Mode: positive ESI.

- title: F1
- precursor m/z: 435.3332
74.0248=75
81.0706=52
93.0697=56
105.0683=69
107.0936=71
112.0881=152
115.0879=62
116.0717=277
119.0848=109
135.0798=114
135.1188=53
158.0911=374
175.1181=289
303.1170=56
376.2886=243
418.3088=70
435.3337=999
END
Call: Neutral losses: NH3 to 418.3088. Fragments with one fitting formula: 93.0697 C7H9+, 81.0706 C6H9+. Observed at 345 s.

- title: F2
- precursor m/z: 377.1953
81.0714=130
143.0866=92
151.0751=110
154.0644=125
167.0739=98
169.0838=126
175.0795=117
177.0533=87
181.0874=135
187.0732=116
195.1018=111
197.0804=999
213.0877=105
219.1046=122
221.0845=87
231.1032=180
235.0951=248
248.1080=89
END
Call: Tentative composition C21H29O6+. Observed at 364 s.

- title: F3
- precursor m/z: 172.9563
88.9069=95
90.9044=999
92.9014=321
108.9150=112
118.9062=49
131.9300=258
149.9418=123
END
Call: Likely inorganic or metal-containing ion. (p = 0.80). Observed at 374 s.

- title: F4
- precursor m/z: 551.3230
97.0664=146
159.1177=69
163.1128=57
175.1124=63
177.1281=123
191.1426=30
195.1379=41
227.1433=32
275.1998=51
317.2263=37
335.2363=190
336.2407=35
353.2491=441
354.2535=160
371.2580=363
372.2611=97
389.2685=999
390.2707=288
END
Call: Fragments with one fitting formula: 163.1128 C11H15O+, 159.1177 C12H15+. Observed at 294 s.

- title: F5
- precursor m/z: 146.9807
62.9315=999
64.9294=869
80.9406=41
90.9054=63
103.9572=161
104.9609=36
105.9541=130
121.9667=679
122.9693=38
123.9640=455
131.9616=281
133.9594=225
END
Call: Likely inorganic or metal-containing ion. (p = 0.80). Observed at 316 s.

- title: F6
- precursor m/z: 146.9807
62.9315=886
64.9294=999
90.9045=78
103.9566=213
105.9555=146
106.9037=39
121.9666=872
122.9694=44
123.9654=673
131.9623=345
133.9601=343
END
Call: Likely inorganic or metal-containing ion. (p = 0.80). Observed at 379 s.

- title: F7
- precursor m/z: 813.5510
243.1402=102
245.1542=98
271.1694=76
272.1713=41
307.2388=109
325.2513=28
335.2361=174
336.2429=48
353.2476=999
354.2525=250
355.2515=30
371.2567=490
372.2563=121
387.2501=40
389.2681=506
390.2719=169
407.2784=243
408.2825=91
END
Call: The ion is C48H77O10+. This scan alone may not settle the call. Observed at 294 s.

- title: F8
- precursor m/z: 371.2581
107.0864=210 C8H11+
133.1012=149 C10H13+
135.1190=260
145.0990=122
149.0960=178 C10H13O+
157.1011=132 C12H13+
161.0961=366 C11H13O+
163.1103=278
173.0984=134
175.1127=295 C12H15O+
175.1480=167 C13H19+
199.1497=179 C15H19+
217.1607=182
235.1698=999 C15H23O2+
236.1731=123
335.2317=122
353.2461=280
371.2581=834 C24H35O3+ precursor
END
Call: [M+H]+ of C24H34O3, probably 3-oxochola-4,6-dien-24-oate, CC(CCC(=O)O)C1CCC2C3C=CC4=CC(=O)CCC4(C)C3CCC12C. (p = 0.83). Observed at 386 s.
Chance of each structure for C24H34O3 [M+H]+: 3-oxochola-4,6-dien-24-oate, CC(CCC(=O)O)C1CCC2C3C=CC4=CC(=O)CCC4(C)C3CCC12C: 0.83; C=CCC1CC2=CC(=O)CCC2(C)C2CCC3(C)C(CC(=O)O)CCC3C12: 0.03; other: 0.14

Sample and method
Source: Acinonyx jubatus
MS platform: maXis
Study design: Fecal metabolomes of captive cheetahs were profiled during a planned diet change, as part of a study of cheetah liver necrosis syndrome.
Material: feces
Treatment: diet transition phase 3
Method: C18 UHPLC, maXis Q-TOF, positive mode
Extract: 50% methanol
Title: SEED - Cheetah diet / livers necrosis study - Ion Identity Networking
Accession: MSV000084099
